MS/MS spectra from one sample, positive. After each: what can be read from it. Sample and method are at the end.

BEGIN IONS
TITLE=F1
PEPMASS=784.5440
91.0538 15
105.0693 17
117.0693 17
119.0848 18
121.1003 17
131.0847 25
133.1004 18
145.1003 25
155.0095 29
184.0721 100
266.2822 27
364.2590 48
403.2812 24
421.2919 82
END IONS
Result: Tentative composition C43H79NO9P+. Class: Glycerophospholipids. Elutes at 2086 s.
Peaks: m/z 91.0538 C7H7+ | m/z 105.0693 C8H9+ | m/z 117.0693 C9H9+ | m/z 119.0848 C9H11+ | m/z 121.1003 C9H13+ | m/z 131.0847 C10H11+ | m/z 133.1004 C10H13+ | m/z 145.1003 C11H13+ | m/z 155.0095 C3H8O5P+ | m/z 184.0721 C5H15NO4P+ | m/z 266.2822 C18H36N+ | m/z 364.2590 C18H39NO4P+ | m/z 403.2812 C25H39O4+ | m/z 421.2919 C25H41O5+

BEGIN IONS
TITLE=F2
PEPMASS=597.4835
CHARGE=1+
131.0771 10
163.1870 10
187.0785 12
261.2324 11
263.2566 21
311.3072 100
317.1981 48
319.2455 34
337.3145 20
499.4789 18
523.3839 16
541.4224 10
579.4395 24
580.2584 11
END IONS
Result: The ion is C39H65O4+. A better scan would help confirm this. Some main peaks are unassigned, so the spectrum may be mixed. Elutes at 2092 s.

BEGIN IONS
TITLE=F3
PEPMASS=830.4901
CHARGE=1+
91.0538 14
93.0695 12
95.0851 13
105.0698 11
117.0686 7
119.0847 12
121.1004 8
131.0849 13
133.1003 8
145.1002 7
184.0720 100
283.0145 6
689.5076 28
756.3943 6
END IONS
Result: Ion C46H73NO10P+, likely [M+H]+ of C46H72NO10P; structure open. Elutes at 2093 s.
Peaks: m/z 91.0538 C7H7+ | m/z 93.0695 C7H9+ | m/z 95.0851 C7H11+ | m/z 105.0698 C8H9+ | m/z 117.0686 C9H9+ | m/z 119.0847 C9H11+ | m/z 121.1004 C9H13+ | m/z 131.0849 C10H11+ | m/z 133.1003 C10H13+ | m/z 145.1002 C11H13+ | m/z 184.0720 C5H15NO4P+ | m/z 283.0145 C15H8O4P+ | m/z 689.5076 C45H69O5+

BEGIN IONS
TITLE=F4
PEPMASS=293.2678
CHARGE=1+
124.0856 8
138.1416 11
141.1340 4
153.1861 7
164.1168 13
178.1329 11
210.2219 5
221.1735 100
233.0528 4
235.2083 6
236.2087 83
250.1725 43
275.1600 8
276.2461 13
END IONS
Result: The ion is C17H33N4+. A better scan would help confirm this. Some main peaks are unassigned, so the spectrum may be mixed. Elutes at 2095 s.

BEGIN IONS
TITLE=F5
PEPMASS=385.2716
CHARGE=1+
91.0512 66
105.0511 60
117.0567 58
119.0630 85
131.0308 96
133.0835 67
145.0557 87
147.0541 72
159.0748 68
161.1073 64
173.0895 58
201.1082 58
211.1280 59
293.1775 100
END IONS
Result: The ion is C25H37O3+. A better scan would help confirm this. Some main peaks are unassigned, so the spectrum may be mixed. Elutes at 2096 s.

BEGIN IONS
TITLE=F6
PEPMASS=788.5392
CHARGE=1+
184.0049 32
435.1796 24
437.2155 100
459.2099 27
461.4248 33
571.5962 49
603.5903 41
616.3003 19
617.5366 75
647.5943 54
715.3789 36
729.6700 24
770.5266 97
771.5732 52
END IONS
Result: Tentative composition C42H79NO10P+. A better scan would help confirm this. Elutes at 2099 s.
Peaks: m/z 459.2099 C22H36O8P+ | m/z 770.5266 C42H77NO9P+ loss of H2O

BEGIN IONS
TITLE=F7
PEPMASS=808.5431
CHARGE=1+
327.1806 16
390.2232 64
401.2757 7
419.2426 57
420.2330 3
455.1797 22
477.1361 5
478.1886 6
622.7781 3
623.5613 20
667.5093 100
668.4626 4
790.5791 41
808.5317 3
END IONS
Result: Tentative composition C45H79NO9P+. Class: Glycerophospholipids. A better scan would help confirm this. Elutes at 2120 s.
Peaks: m/z 327.1806 C20H25NO3+• | m/z 390.2232 C15H37NO8P+ | m/z 455.1797 C22H32O8P+ | m/z 623.5613 C42H73NO2+• | m/z 668.4626 C37H67NO7P+

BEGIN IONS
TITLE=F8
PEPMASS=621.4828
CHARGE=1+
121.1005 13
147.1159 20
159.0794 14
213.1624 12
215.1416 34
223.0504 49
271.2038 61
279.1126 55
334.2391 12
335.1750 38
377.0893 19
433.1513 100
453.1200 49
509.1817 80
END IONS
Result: Fragments with one fitting formula: 147.1159 C11H15+, 121.1005 C9H13+. Elutes at 2122 s.

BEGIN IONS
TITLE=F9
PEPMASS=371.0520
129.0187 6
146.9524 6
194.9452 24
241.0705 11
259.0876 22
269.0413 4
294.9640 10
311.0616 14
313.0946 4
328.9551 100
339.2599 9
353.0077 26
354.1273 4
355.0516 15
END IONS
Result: Likely metal adduct ion. A better scan would help confirm this. Elutes at 2130 s.

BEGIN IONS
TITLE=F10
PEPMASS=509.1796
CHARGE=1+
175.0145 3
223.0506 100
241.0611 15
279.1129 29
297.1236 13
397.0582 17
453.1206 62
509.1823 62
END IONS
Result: Likely metal adduct ion. Elutes at 2143 s.

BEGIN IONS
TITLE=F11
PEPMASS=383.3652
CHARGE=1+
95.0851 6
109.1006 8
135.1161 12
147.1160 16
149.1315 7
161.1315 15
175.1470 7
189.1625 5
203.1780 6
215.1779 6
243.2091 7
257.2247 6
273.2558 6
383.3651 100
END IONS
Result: The ion is C28H47+. Class: Steroids and steroid derivatives. Elutes at 2156 s.
Possible structures (probability): Campesterol, CC(C)C(C)CCC(C)C1CCC2C3CC=C4CC(O)CCC4(C)C3CCC12C as [M+H-H2O]+: 0.30 | 6alpha-hydroxycampestanol, CC(C)C(C)CCC(C)C1CCC2C3CC(O)C4CC(O)CCC4(C)C3CCC12C as [M+H-2H2O]+: 0.04 | other: 0.66
Peaks: m/z 95.0851 C7H11+ | m/z 109.1006 C8H13+ | m/z 135.1161 C10H15+ | m/z 147.1160 C11H15+ | m/z 149.1315 C11H17+ | m/z 161.1315 C12H17+ | m/z 175.1470 C13H19+ | m/z 189.1625 C14H21+ | m/z 203.1780 C15H23+ | m/z 215.1779 C16H23+ | m/z 243.2091 C18H27+ | m/z 257.2247 C19H29+ | m/z 273.2558 C20H33+ | m/z 383.3651 precursor

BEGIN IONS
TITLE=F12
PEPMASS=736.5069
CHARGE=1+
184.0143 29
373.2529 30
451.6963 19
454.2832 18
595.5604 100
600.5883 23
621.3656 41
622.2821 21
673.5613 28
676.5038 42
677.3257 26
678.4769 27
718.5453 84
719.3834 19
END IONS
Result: Tentative composition C38H75NO10P+. A better scan would help confirm this. Elutes at 2157 s.

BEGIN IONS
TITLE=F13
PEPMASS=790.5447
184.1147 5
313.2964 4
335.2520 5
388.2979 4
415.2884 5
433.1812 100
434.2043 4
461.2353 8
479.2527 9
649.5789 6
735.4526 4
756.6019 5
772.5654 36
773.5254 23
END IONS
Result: Tentative composition C42H79NO10P+. What was isolated is the M+2 isotope of that ion. Elutes at 2183 s.

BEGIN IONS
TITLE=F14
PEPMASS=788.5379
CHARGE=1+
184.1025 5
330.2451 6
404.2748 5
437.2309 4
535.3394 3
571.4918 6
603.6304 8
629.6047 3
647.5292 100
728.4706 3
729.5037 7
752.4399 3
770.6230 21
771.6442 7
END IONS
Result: Tentative composition C42H79NO10P+. Elutes at 2226 s.

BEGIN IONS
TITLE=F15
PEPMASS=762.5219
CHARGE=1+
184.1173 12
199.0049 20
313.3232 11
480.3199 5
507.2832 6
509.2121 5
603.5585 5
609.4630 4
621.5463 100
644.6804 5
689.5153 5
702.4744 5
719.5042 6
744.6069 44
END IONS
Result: The ion is C40H77NO10P+. A better scan would help confirm this. Elutes at 2234 s.

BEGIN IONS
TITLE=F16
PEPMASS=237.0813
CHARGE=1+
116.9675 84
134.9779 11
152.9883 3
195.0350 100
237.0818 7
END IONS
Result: Probably not a sample metabolite as such: calcium adduct ion, CaC8H21O3S+. Elutes at 2249 s.

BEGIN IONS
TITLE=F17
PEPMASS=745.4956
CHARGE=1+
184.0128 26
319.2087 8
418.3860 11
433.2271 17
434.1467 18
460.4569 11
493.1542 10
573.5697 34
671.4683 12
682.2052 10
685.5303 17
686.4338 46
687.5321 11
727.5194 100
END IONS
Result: Tentative composition C40H74O10P+. This ion alone may not settle the call. Some main peaks are unassigned, so the spectrum may be mixed. Elutes at 2253 s.

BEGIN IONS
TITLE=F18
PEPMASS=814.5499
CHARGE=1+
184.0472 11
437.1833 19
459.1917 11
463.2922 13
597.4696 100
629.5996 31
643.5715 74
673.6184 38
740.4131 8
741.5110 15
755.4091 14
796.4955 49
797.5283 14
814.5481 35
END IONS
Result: A weak lead: PC 36:4;O2, C44H80NO10P, [M+H]+. A better scan would help confirm this. Elutes at 2261 s.
Peaks: m/z 437.1833 C26H30O4P+ | m/z 463.2922 C26H41NO6+• | m/z 597.4696 C35H65O7+ | m/z 797.5283 C44H78O10P+ loss of NH3 | m/z 814.5481 precursor

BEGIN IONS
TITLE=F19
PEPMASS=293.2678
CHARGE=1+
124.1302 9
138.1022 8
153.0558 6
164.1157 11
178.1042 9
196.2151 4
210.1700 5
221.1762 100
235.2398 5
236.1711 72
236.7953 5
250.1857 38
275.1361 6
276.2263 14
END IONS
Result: The ion is C17H33N4+. A better scan would help confirm this. Some main peaks are unassigned, so the spectrum may be mixed. Elutes at 2267 s.

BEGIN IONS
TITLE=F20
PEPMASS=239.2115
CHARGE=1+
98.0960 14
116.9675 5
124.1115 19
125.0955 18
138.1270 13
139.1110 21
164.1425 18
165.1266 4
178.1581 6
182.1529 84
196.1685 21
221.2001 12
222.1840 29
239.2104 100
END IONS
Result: Ion C14H27N2O+, likely [M+H]+ of C14H26N2O; structure open. Elutes at 2282 s.
Peaks: m/z 98.0960 C6H12N+ | m/z 124.1115 C8H14N+ | m/z 125.0955 C8H13O+ | m/z 138.1270 C9H16N+ | m/z 139.1110 C9H15O+ | m/z 164.1425 C11H18N+ loss of C3H9NO | m/z 165.1266 C11H17O+ loss of C3H10N2 | m/z 178.1581 C12H20N+ loss of C2H7NO | m/z 182.1529 C11H20NO+ loss of C3H7N | m/z 196.1685 C12H22NO+ loss of C2H5N | m/z 221.2001 C14H25N2+ loss of H2O | m/z 222.1840 C14H24NO+ loss of NH3 | m/z 239.2104 precursor

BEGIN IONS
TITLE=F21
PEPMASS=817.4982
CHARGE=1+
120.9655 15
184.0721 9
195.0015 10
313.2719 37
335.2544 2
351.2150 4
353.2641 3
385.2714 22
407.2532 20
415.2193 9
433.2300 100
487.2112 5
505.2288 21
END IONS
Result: Tentative composition C44H75NaO10P+. Elutes at 2283 s.
Peaks: m/z 195.0015 C3H9NaO6P+ | m/z 313.2719 C19H37O3+ | m/z 351.2150 C20H31O5+ | m/z 385.2714 C25H37O3+ | m/z 415.2193 C19H37NaO6P+ | m/z 433.2300 C19H39NaO7P+ | m/z 505.2288 C25H39NaO7P+

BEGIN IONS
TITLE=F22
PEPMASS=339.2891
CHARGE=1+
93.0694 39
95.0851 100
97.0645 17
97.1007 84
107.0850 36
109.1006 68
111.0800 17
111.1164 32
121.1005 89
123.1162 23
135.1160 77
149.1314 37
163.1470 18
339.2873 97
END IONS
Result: Ion C21H39O3+, likely [M+H-H2O]+ of C21H40O4; structure open. Elutes at 2286 s.
Peaks: m/z 93.0694 C7H9+ | m/z 95.0851 C7H11+ | m/z 97.0645 C6H9O+ | m/z 97.1007 C7H13+ | m/z 107.0850 C8H11+ | m/z 109.1006 C8H13+ | m/z 111.0800 C7H11O+ | m/z 111.1164 C8H15+ | m/z 121.1005 C9H13+ | m/z 123.1162 C9H15+ | m/z 135.1160 C10H15+ | m/z 149.1314 C11H17+ | m/z 163.1470 C12H19+ | m/z 339.2873 precursor

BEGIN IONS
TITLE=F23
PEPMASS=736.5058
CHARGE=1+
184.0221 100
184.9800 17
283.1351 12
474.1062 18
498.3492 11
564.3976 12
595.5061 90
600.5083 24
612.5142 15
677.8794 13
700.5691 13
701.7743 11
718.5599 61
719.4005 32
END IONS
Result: A weak lead: PS 32:0, C38H74NO10P, [M+H]+. Elutes at 2290 s.
Peaks: m/z 184.0221 C7H6NO5+ | m/z 283.1351 C21H17N+• | m/z 564.3976 C29H59NO7P+ | m/z 600.5083 C35H71NO4P+ | m/z 612.5142 C36H70NO6+

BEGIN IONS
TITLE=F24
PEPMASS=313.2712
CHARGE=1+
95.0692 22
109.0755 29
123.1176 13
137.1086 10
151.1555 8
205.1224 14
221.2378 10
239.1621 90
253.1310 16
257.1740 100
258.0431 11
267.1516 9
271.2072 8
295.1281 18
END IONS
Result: The ion is C19H37O3+. A better scan would help confirm this. Some main peaks are unassigned, so the spectrum may be mixed. Elutes at 2293 s.

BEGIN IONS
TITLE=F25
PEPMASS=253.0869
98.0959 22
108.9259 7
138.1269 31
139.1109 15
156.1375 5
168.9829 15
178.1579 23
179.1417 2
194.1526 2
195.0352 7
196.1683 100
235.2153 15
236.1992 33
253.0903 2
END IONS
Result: Fragments with one fitting formula: 139.1109 C9H15O+. Elutes at 2303 s.

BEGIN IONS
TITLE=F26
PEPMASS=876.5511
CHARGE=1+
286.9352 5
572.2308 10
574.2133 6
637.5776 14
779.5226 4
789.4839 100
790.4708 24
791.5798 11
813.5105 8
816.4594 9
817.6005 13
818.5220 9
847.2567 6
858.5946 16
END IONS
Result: Tentative composition C45H83NO13P+. This ion alone may not settle the call. Elutes at 2317 s.
Peaks: m/z 789.4839 C41H74O12P+ loss of C4H9NO | m/z 790.4708 C44H71O10P+•

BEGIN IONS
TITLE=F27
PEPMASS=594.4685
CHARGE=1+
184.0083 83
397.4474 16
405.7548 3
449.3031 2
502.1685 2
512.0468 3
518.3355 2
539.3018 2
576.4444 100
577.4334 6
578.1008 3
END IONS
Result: Tentative composition C35H64NO6+. Some main peaks are unassigned, so the spectrum may be mixed. Elutes at 2331 s.

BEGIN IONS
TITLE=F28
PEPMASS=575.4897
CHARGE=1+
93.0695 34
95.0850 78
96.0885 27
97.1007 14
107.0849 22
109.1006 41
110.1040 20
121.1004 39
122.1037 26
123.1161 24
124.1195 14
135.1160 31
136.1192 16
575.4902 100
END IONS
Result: Fragments with one fitting formula: 135.1160 C10H15+, 123.1161 C9H15+, 121.1004 C9H13+, 109.1006 C8H13+, 107.0849 C8H11+, 97.1007 C7H13+, 95.0850 C7H11+, 93.0695 C7H9+. Elutes at 2338 s.

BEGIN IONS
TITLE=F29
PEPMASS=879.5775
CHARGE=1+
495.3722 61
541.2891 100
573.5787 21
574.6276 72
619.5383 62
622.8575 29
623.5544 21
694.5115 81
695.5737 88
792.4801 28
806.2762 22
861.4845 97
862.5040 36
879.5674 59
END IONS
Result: Tentative composition C48H84N2O10P+. This ion alone may not settle the call. Elutes at 2350 s.
Peaks: m/z 541.2891 C28H46O8P+ | m/z 574.6276 C40H80N+ | m/z 694.5115 C40H73NO6P+ | m/z 792.4801 C43H71NO10P+ loss of C5H13N

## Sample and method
Species: Mus musculus
Study design: Lipidomics of mouse lungs during normal postnatal development, comparing post-natal day 7, day 14 and adult animals. Lipid fractions from a modified Folch extraction were analysed by LC-MS/MS.
Method: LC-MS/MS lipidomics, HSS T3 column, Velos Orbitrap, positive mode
Strain: C57BL/6J
Material: lung
Study: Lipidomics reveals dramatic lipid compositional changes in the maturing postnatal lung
